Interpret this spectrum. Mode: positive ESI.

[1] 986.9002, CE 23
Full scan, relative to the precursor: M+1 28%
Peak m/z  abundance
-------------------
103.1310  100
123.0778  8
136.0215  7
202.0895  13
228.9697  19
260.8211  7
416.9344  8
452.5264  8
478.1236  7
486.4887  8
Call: Tentative composition C63H118NO6+. The selected precursor is its M+2 isotope peak. It comes off at 12.1 min.

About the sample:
Organism or sample type: Homo sapiens
MS platform: Thermo Orbitrap Exploris 240
Material: cultured fibroblast cells
Treatment: HCMV infection (TB40/E-GFP)
Time: 48 hours post infection
Strain: HFF-hTERT fibroblasts
Title: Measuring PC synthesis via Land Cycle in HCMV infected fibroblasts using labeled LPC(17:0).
